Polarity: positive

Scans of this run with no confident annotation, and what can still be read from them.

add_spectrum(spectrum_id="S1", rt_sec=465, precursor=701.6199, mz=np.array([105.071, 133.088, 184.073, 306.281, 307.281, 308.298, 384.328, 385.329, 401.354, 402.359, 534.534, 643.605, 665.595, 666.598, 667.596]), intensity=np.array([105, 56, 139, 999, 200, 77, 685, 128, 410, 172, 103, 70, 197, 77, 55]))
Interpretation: Tentative composition C44H81N2O4+.
Structure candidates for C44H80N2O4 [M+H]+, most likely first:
CCCCCCC(O)CCCCCCCCCCC(=O)NCc1cccc(CNC(=O)CCCCCCCCCCC(O)CCCCCC)c1 29%
none of these 71%
Peaks:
m/z 105.071 C8H9+
m/z 184.073 C9H12O4+•
m/z 306.281 C20H36NO+
m/z 384.328 C26H42NO+
m/z 401.354 C26H45N2O+
m/z 643.605 C43H79O3+ (CH2N2O lost)

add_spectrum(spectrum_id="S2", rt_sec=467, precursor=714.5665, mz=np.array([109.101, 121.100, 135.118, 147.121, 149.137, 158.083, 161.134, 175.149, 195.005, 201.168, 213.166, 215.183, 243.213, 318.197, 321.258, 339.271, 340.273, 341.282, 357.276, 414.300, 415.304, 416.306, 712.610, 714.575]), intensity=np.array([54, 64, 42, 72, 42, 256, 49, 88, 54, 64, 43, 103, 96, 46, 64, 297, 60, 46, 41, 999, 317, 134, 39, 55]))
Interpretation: Likely formula C44H75NO6 ([M+H]+, ion C44H76NO6+). Likely class: Steroids and steroid derivatives. This scan alone may not settle the call.
Structure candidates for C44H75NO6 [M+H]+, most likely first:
CCCCCCCCC=CCCCCCCCC(=O)OC1CCC2(C)C(CCC3C2CC(O)C2(C)C(C(C)CCC(=O)NCC(=O)O)CCC32)C1 (in silico) 12%
none of these 88%
Peaks:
m/z 109.101 C8H13+
m/z 135.118 C10H15+
m/z 158.083 C7H12NO3+
m/z 161.134 C12H17+
m/z 175.149 C13H19+
m/z 243.213 C18H27+
m/z 321.258 C24H33+
m/z 339.271 C24H35O+
m/z 714.575 C44H76NO6+ (precursor)

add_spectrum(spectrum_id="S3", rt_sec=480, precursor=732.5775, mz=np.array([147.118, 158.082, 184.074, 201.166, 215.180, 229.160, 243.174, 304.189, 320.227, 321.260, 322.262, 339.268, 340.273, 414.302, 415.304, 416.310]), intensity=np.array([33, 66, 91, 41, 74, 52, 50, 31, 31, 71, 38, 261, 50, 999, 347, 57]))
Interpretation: Likely formula C44H77NO7 ([M+H]+, ion C44H78NO7+).
Structure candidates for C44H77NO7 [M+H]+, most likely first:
CCCCCCC(O)CCCCCCCCCCC(=O)OC1CCC2(C)C(CCC3C2CC(O)C2(C)C(C(C)CCC(=O)NCC(=O)O)CCC32)C1 (in silico) 16%
none of these 84%
Peaks:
m/z 158.082 C7H12NO3+
m/z 215.180 C16H23+
m/z 229.160 C16H21O+
m/z 321.260 C24H33+
m/z 339.268 C24H35O+
m/z 414.302 C26H40NO3+

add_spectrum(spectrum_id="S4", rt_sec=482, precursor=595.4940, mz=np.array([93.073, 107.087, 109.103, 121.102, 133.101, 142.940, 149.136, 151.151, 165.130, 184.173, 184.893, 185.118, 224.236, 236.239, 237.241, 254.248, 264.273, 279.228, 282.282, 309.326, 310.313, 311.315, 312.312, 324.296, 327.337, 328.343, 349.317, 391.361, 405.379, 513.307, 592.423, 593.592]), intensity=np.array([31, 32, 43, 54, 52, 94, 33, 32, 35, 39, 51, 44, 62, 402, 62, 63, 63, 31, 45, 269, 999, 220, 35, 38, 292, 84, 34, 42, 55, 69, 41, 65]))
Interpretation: Tentative composition C36H67O6+. This scan alone may not settle the call. Much of the strong signal is not assigned to this ion.

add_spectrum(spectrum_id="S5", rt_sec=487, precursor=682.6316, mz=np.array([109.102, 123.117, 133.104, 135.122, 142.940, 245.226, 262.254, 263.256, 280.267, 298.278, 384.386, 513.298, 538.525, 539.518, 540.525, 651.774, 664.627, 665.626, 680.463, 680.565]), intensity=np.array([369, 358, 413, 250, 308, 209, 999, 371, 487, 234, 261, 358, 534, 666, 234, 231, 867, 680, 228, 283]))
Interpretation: Fragments with one fitting formula: 123.117 C9H15+, 109.102 C8H13+. No formula scored well. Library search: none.

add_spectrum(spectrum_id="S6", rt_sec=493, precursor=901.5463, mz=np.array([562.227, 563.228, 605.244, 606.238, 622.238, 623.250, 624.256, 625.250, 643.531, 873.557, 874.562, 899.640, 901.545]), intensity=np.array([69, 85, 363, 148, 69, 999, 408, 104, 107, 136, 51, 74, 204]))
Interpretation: [M+H]+ of C55H72N4O7; a weak lead is C=CC1=C(C)C2=NC1=CC1=NC(=C(CC)C1=CO)C=c1[nH]c3c(c1C)C(=O)C(O)(C(=O)OC)C=3C1=NC(=C2)C(C)C1CCC(=O)OCC=C(C)CCCC(C)CCCC(C)CCCC(C)C or something close to it.
Structure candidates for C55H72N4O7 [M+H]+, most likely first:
C=CC1=C(C)C2=NC1=CC1=NC(=C(CC)C1=CO)C=c1[nH]c3c(c1C)C(=O)C(O)(C(=O)OC)C=3C1=NC(=C2)C(C)C1CCC(=O)OCC=C(C)CCCC(C)CCCC(C)CCCC(C)C 57%
none of these 43%
Peaks:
m/z 562.227 C35H32NO6+
m/z 605.244 C35H33N4O6+
m/z 606.238 C36H34N2O7+•
m/z 623.250 C35H35N4O7+
m/z 873.557 C54H73N4O6+ (CO lost)
m/z 901.545 C55H73N4O7+ (precursor)

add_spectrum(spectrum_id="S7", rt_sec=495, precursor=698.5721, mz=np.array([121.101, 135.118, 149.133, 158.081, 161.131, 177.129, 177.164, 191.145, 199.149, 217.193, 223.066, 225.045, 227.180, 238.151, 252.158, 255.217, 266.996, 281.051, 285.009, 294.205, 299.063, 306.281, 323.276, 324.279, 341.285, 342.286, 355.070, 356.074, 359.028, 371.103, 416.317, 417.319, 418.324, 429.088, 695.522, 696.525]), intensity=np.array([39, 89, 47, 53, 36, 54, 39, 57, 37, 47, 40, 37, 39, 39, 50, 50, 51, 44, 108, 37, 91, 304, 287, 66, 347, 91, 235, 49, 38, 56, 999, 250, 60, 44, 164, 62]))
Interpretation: [M+H]+ of C44H75NO5; a weak lead is CCCCCCCCC=CCCCCCCCC(=O)OC1CCC2(C)C(CCC3C2CCC2(C)C(C(C)CCC(=O)NCC(=O)O)CCC32)C1 or something close to it. Likely class: Steroids and steroid derivatives.
Structure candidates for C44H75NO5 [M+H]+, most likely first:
CCCCCCCCC=CCCCCCCCC(=O)OC1CCC2(C)C(CCC3C2CCC2(C)C(C(C)CCC(=O)NCC(=O)O)CCC32)C1 54%
CCCCCCCCC=CCCCCCCCC(=O)OC1CC2C(CCC3CCCCC32C)C2CCC(C(C)CCC(=O)NCC(=O)O)C12C (in silico) 3%
none of these 43%
Peaks:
m/z 135.118 C10H15+
m/z 149.133 C11H17+
m/z 158.081 C7H12NO3+
m/z 177.129 C12H17O+
m/z 306.281 C20H36NO+
m/z 323.276 C24H35+
m/z 341.285 C24H37O+
m/z 416.317 C26H42NO3+

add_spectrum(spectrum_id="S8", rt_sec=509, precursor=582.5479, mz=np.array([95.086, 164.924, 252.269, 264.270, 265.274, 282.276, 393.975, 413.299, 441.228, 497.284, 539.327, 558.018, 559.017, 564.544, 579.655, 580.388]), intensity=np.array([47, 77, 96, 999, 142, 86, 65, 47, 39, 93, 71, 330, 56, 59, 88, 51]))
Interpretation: A weak lead: Cer 36:1;O3, C36H71NO4, [M+H]+. This scan alone may not settle the call.
Peaks:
m/z 95.086 C7H11+
m/z 264.270 C18H34N+

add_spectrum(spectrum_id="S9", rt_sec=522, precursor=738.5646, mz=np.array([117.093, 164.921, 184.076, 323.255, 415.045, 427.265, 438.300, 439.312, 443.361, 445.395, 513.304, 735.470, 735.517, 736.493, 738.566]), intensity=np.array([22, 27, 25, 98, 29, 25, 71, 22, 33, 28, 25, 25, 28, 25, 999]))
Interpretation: Tentative composition C44H77NNaO6+. Another ion of the same compound would help confirm this.

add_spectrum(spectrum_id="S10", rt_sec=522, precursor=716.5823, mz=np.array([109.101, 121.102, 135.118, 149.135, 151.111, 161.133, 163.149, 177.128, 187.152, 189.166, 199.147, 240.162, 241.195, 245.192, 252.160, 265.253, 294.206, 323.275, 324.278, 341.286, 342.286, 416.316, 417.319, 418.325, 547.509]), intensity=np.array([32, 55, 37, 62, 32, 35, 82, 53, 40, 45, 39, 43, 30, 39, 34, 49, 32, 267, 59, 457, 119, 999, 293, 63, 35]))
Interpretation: Likely formula C44H77NO6 ([M+H]+, ion C44H78NO6+). Likely class: Steroids and steroid derivatives.
Structure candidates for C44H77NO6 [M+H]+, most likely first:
CCCCCCC(O)CCCCCCCCCCC(=O)OC1CCC2(C)C(CCC3C2CCC2(C)C(C(C)CCC(=O)NCC(=O)O)CCC32)C1 (in silico) 17%
none of these 83%
Peaks:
m/z 121.102 C9H13+
m/z 163.149 C12H19+
m/z 177.128 C12H17O+
m/z 189.166 C14H21+
m/z 265.253 C18H33O+
m/z 323.275 C24H35+
m/z 341.286 C24H37O+
m/z 416.316 C26H42NO3+

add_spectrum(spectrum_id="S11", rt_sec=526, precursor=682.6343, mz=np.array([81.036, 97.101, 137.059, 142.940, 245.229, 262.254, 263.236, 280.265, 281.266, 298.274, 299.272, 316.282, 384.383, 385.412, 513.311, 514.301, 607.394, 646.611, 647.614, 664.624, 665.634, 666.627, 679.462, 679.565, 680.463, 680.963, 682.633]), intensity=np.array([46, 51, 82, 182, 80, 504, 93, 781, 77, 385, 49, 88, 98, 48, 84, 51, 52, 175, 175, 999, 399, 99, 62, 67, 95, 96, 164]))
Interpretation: Mass differences fit H2O to 664.624. Ranked ion formulas (unconfirmed): C42H84NO5+, score 0.88. Top candidate: [M+H]+ of C42H83NO5. Under C42H84NO5+: assigned ions: 298.274 C18H36NO2+, 280.265 C18H34NO+, 262.254 C18H32N+, 97.101 C7H13+. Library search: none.

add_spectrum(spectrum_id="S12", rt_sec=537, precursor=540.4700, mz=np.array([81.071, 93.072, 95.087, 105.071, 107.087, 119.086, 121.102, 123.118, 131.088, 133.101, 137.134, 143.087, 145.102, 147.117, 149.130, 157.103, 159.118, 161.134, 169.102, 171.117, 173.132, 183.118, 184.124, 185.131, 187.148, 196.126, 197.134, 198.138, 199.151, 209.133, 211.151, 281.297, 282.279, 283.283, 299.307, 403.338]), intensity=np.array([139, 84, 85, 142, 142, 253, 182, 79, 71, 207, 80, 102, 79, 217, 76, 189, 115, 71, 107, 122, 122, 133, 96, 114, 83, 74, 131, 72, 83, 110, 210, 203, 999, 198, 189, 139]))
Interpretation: Fragments with one fitting formula: 171.117 C13H15+, 169.102 C13H13+, 157.103 C12H13+, 147.117 C11H15+, 145.102 C11H13+, 143.087 C11H11+, 137.134 C10H17+, 121.102 C9H13+, 119.086 C9H11+, 105.071 C8H9+. No formula scored well. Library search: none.

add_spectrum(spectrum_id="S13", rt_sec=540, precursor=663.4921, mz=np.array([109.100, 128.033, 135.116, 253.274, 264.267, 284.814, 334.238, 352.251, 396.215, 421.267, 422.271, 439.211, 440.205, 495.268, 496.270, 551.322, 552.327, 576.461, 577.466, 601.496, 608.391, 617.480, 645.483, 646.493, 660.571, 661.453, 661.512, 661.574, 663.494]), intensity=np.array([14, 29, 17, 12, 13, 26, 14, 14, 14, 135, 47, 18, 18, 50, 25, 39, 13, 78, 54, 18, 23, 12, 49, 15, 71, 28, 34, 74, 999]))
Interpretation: Composition C36H68N2NaO7+; not identified further. This scan alone may not settle the call.

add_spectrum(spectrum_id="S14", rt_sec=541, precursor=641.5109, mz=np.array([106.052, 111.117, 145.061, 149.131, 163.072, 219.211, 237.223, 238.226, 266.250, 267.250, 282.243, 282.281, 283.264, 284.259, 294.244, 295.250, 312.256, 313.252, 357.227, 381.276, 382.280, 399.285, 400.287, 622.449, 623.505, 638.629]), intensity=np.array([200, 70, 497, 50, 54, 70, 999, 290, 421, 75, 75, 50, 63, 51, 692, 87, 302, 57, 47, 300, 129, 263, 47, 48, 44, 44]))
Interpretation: Likely formula C36H68N2O7 ([M+H]+, ion C36H69N2O7+).
Structure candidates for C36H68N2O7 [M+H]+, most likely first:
CC(C)CCCCCCCCCCCC(=O)OC(CCCCCCCCCCC(C)C)CC(=O)NCC(=O)NC(CO)C(=O)O 9%
Topostin D (D640), CCCCCCCCCCCCCC(CC(=O)NCC(=O)NC(CO)C(=O)O)OC(=O)CCCCCCCCCCCC(C)C 9%
NAGlySer 15:0/16:0, CCCCCCCCCCCCCCC(=O)OC(CCCCCCCC)CCCCCCC(=O)NCC(=O)NC(CO)C(=O)O 5%
none of these 77%
Peaks:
m/z 111.117 C8H15+
m/z 145.061 C5H9N2O3+
m/z 163.072 C5H11N2O4+
m/z 219.211 C16H27+
m/z 237.223 C16H29O+
m/z 266.250 C17H32NO+
m/z 282.243 C17H32NO2+
m/z 282.281 C18H36NO+
m/z 283.264 C18H35O2+
m/z 284.259 C17H34NO2+
m/z 294.244 C18H32NO2+
m/z 312.256 C18H34NO3+
m/z 381.276 C21H37N2O4+
m/z 623.505 C36H67N2O6+ (H2O lost)

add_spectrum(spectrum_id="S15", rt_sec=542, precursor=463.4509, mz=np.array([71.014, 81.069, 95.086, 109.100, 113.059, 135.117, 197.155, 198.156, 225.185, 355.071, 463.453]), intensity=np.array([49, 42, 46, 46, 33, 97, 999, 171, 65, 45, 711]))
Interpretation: Ranked ion formulas (unconfirmed): C31H59O2+, score 0.51. Under C31H59O2+: fragments: 197.155 C12H21O2+, 135.117 C10H15+, 95.086 C7H11+. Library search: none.

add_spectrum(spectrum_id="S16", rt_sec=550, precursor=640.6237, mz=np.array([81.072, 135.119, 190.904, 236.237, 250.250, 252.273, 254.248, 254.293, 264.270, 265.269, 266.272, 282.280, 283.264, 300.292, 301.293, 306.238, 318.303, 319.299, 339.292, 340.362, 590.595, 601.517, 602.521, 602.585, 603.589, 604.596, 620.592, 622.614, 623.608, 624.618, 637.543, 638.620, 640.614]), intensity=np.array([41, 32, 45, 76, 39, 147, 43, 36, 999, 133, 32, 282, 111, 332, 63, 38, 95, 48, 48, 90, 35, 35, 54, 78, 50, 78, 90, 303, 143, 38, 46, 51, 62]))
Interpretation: Mass differences fit H2O to 622.614. Ranked ion formulas (unconfirmed): C40H82NO4+, score 0.94. Top candidate: [M+H]+ of C40H81NO4. Under C40H82NO4+: assigned ions: 622.614 C40H80NO3+, 339.292 C21H39O3+, 318.303 C18H40NO3+, 300.292 C18H38NO2+, 283.264 C18H35O2+, 282.280 C18H36NO+, 264.270 C18H34N+, 254.248 C16H32NO+. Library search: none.
